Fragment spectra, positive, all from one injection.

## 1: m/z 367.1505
83.050 13 C5H7O+
119.086 13 C9H11+
120.081 14 C8H10N+
121.065 13 C8H9O+
138.092 14 C8H12NO+
157.101 13 C12H13+
164.071 19 C9H10NO2+
168.065 13
171.117 14 C13H15+
173.097 17 C12H13O+
178.086 14 C10H12NO2+
187.076 14 C12H11O2+
196.097 14 C10H14NO3+
199.113 13 C14H15O+
215.108 16 C14H15O2+
217.123 14 C14H17O2+
233.129 100 C13H17N2O2+
246.113 13 C14H16NO3+
258.115 13 C15H16NO3+
304.120 21 C16H18NO5+ (loss of CH5NO2)
307.129 26 C15H19N2O5+ (loss of C2H4O2)
308.115 16 C15H18NO6+ (loss of C2H5NO)
317.112 19
321.140 17
322.130 23 C16H20NO6+ (loss of CH3NO)
331.124 16
332.115 20 C17H18NO6+ (loss of H2O + NH3)
335.124 43 C16H19N2O6+ (loss of CH4O)
335.163 15
349.098 13
349.139 64 C17H21N2O6+ (loss of H2O)
349.177 22
350.125 44 C17H20NO7+ (loss of NH3)
350.162 22
350.235 13
367.150 69 C17H23N2O7+ (precursor)
Result: C17H23N2O7+; most likely C17H22N2O7 as [M+H]+. No structure assigned. Estimated probability 0.83. Retention 4.0 min.

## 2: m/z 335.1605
70.066 4 C4H8N+
72.082 7 C4H10N+
95.050 4 C6H7O+
116.071 5 C5H10NO2+
120.081 10 C8H10N+
124.076 4 C7H10NO+
138.092 4 C8H12NO+
143.085 4 C11H11+
152.071 3 C8H10NO2+
157.101 4
161.096 4
164.144 6 C11H18N+
216.102 4 C13H14NO2+
271.103 4
272.093 5 C15H14NO4+ (loss of C2H9NO)
272.129 5 C16H18NO3+ (loss of CH5NO2)
275.102 5
275.138 5
289.114 6
289.149 3
290.103 6 C15H16NO5+ (loss of C2H7N)
290.140 6 C16H20NO4+ (loss of CH3NO)
291.134 4 C15H19N2O4+ (loss of C2H4O)
291.170 4 C16H23N2O3+ (loss of CO2)
293.151 3 C15H21N2O4+ (loss of C2H2O)
299.100 3
300.125 4 C17H18NO4+ (loss of H2O + NH3)
303.099 7
303.135 11 C16H19N2O4+ (loss of CH4O)
317.111 12
317.150 12 C17H21N2O4+ (loss of H2O)
317.187 5
318.101 7
318.135 10 C17H20NO5+ (loss of NH3)
318.171 5
335.161 100 C17H23N2O5+ (precursor)
Result: Ion formula probably C17H23N2O5+. This scan alone may not settle the call. Estimated probability 0.88. Retention 4.0 min.

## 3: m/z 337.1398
120.081 11 C8H10N+
124.076 12 C7H10NO+
138.091 11 C8H12NO+
159.080 8
161.096 8 C11H13O+
166.087 7 C9H12NO2+
173.096 10 C12H13O+
185.097 8 C13H13O+
203.107 7 C13H15O2+
204.103 7 C12H14NO2+
217.086 7 C13H13O3+
227.105 7
232.097 9 C13H14NO3+
246.114 9 C14H16NO3+ (loss of C2H5NO3)
259.104 9
260.092 12 C14H14NO4+ (loss of C2H7NO2)
263.099 7
274.108 11 C15H16NO4+ (loss of CH5NO2)
277.118 17 C14H17N2O4+ (loss of C2H4O2)
278.103 7 C14H16NO5+ (loss of C2H5NO)
287.103 10 C15H15N2O4+ (loss of CH6O2)
287.140 8
291.131 15
292.118 16 C15H18NO5+ (loss of CH3NO)
292.155 7
293.151 11 C15H21N2O4+ (loss of CO2)
302.104 7 C16H16NO5+ (loss of H2O + NH3)
305.113 36 C15H17N2O5+ (loss of CH4O)
305.150 13
306.098 8 C15H16NO6+ (loss of CH5N)
318.137 7
319.127 41
319.166 23
320.114 21 C16H18NO6+ (loss of NH3)
320.149 12
337.139 100 C16H21N2O6+ (precursor)
Result: Ion formula C16H21N2O6+; adduct and structure open. Estimated probability 0.95. Retention 4.1 min.

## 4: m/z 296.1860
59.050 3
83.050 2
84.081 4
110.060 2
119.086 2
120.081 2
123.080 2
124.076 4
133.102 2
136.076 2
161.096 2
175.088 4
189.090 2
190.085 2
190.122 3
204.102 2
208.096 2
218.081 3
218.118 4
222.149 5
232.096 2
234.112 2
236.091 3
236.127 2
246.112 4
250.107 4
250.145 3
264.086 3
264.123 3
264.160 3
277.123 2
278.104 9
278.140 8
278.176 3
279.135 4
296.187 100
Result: Ion formula probably C16H26NO4+. This scan alone may not settle the call. Retention 4.0 min.

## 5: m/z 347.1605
60.045 3
70.066 3
83.050 4
84.045 4 C4H6NO+
86.097 9 C5H12N+
102.056 7 C4H8NO2+
105.071 3
109.065 5 C7H9O+
116.071 3
119.086 3
122.060 3
124.076 4
135.081 3
147.081 3
176.093 3
185.097 3
189.092 3
199.112 3
214.109 3
241.099 13 C14H13N2O2+
242.104 5
255.138 3
283.106 5
287.101 4
287.138 8
301.112 6
301.151 4
302.142 4
315.101 3
315.134 90 C17H19N2O4+ (loss of CH4O)
316.138 14
329.112 6
329.149 12 C18H21N2O4+ (loss of H2O)
330.098 4
330.138 7
347.161 100 C18H23N2O5+ (precursor)
Result: C18H23N2O5+; most likely C18H22N2O5 as [M+H]+. No structure assigned. Estimated probability 0.88. Retention 4.0 min.

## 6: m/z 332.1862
70.066 2 C4H8N+
81.071 1 C6H9+
83.050 2 C5H7O+
84.082 2 C5H10N+
86.097 6 C5H12N+
95.050 1 C6H7O+
98.060 1 C5H8NO+
102.056 2 C4H8NO2+
105.070 2 C8H9+
109.065 2 C7H9O+
111.044 2 C6H7O2+
119.086 2 C9H11+
121.065 2 C8H9O+
135.081 1 C9H11O+
145.101 2 C11H13+
159.080 1 C11H11O+
161.096 2 C11H13O+
164.144 3 C11H18N+
173.096 2 C12H13O+
173.129 2
175.075 1 C11H11O2+
199.112 2 C14H15O+
201.091 2 C13H13O2+
213.092 2 C14H13O2+
225.092 1
263.140 2
273.120 2
287.136 3
301.120 3
305.148 1
314.144 2
314.177 1 C19H24NO3+ (loss of H2O)
315.096 3
315.133 6
315.171 1
332.186 100 C19H26NO4+ (precursor)
Result: Ion formula probably C19H26NO4+. Estimated probability 0.84. Retention 4.0 min.

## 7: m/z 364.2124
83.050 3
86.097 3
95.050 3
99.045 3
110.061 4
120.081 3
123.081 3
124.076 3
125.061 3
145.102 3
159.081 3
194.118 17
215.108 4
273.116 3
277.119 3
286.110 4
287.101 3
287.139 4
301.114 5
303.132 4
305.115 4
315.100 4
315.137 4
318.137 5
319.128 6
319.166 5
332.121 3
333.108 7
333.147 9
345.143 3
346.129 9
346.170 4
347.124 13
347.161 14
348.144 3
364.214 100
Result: Ion formula probably C20H30NO5+. This scan alone may not settle the call. Retention 4.0 min.

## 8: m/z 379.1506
70.066 14 C4H8N+
95.050 12 C6H7O+
109.065 9 C7H9O+
111.045 9 C6H7O2+
120.081 22 C8H10N+
121.065 9 C8H9O+
124.076 12 C7H10NO+
136.076 12 C8H10NO+
138.055 12 C7H8NO2+
185.095 8
187.076 9 C12H11O2+
201.091 10 C13H13O2+
213.092 10 C14H13O2+
215.108 10 C14H15O2+
227.107 12 C15H15O2+
273.114 9 C16H17O4+
274.109 9 C15H16NO4+
305.147 9
315.126 13
316.120 9 C17H18NO5+ (loss of CH5NO2)
317.148 9
319.127 21
329.114 9 C17H17N2O5+ (loss of CH6O2)
333.100 10 C17H17O7+ (loss of CH6N2)
333.143 26
334.130 10 C17H20NO6+ (loss of CH3NO)
334.204 9
335.159 9 C17H23N2O5+ (loss of CO2)
344.115 10 C18H18NO6+ (loss of H2O + NH3)
347.124 25 C17H19N2O6+ (loss of CH4O)
360.148 8
361.138 45
361.178 14
362.121 21
362.161 15
379.149 100 C18H23N2O7+ (precursor)
Result: Ion formula probably C18H23N2O7+. This scan alone may not settle the call. Estimated probability 0.73. Retention 4.0 min.

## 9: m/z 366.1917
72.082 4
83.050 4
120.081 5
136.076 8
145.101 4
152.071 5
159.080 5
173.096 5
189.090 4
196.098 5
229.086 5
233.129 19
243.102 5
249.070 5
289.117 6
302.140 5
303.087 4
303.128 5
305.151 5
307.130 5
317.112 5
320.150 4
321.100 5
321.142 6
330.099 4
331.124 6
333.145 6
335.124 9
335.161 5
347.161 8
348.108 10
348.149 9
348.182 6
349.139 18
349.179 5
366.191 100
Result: Ion formula probably C19H28NO6+. Retention 4.0 min.

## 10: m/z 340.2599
69.071 5 C5H9+
96.081 24 C6H10N+
113.108 12 C6H13N2+
114.092 30 C6H12NO+
209.165 55 C12H21N2O+
210.169 4
226.191 8 C12H24N3O+
227.176 24 C12H23N2O2+
228.160 2
322.249 94 C18H32N3O2+ (loss of H2O)
323.253 12
340.259 100 C18H34N3O3+ (precursor)
Result: Likely O=C1CCCCCNC(=O)CCCCCNC(=O)CCCCCN1 (C18H33N3O3, [M+H]+). Estimated probability 0.75. Retention 4.1 min.
Candidates for C18H33N3O3 [M+H]+, with the chance of each: O=C1CCCCCNC(=O)CCCCCNC(=O)CCCCCN1: 75%; not listed: 25%

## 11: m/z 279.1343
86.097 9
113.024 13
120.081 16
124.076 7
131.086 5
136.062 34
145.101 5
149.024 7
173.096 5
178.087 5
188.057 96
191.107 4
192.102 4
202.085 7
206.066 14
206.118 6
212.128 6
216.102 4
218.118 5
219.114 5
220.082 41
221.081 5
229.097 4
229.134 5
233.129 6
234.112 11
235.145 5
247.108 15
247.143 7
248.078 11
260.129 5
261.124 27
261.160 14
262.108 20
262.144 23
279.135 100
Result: Ion formula probably C14H19N2O4+. This scan alone may not settle the call. Retention 4.0 min.

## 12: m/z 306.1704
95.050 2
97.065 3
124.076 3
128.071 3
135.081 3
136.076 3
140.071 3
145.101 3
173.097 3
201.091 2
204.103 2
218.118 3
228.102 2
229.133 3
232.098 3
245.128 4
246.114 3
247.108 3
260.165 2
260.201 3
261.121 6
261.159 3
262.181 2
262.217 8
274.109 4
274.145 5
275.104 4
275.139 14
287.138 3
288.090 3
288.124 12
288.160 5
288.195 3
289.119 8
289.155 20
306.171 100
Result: Ion formula probably C17H24NO4+. This scan alone may not settle the call. Retention 4.0 min.

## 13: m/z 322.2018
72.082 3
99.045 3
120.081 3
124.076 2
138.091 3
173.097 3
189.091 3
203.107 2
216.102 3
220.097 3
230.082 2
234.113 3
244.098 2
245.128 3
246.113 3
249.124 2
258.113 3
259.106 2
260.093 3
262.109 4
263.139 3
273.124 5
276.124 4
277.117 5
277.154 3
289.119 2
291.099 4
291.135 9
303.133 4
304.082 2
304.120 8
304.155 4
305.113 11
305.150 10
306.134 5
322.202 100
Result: Ion formula probably C18H28NO4+. This ion alone may not settle the call. Retention 4.0 min.

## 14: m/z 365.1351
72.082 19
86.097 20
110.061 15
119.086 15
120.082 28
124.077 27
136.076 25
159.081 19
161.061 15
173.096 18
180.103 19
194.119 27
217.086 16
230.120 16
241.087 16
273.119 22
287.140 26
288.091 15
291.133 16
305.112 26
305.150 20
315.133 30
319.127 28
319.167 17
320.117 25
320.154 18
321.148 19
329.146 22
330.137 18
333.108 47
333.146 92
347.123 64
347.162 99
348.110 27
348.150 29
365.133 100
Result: Losses from the precursor: NH3 to 348.110. Small ions: 136.076 C8H10NO+, 124.077 C7H10NO+, 120.082 C8H10N+, 119.086 C9H11+, 110.061 C6H8NO+, 86.097 C5H12N+, 72.082 C4H10N+. Often a marker: 136.076 (tyrosine immonium), 120.082 (phenylalanine immonium), 86.097 (leucine or isoleucine immonium); isomers are possible. No formula scored well. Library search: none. Retention 4.0 min.

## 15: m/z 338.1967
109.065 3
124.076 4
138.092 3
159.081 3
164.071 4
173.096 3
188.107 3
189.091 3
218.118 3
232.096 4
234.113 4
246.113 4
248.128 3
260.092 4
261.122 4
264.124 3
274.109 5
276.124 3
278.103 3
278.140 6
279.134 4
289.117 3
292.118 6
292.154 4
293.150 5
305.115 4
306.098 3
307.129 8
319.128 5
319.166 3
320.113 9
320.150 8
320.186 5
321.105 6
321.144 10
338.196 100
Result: Ion formula probably C18H28NO5+. This scan alone may not settle the call. Retention 4.0 min.

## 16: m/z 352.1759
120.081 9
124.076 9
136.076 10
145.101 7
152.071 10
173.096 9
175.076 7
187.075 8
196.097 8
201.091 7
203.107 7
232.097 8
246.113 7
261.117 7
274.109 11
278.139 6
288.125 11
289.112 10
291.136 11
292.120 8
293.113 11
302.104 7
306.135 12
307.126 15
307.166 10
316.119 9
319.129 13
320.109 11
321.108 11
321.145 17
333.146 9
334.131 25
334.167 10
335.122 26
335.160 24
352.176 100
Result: Losses from the precursor: H2O to 334.167, C2H6O to 306.135. Small ions: 145.101 C11H13+, 120.081 C8H10N+. Often a marker: 120.081 (phenylalanine immonium); isomers are possible. No formula scored well. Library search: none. Retention 4.0 min.

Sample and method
Listed for the study as a whole: Synechococcus, environmental samples
Instrument: Q Exactive
Material: marine DOM
Method: Pos mode, MS2
Project: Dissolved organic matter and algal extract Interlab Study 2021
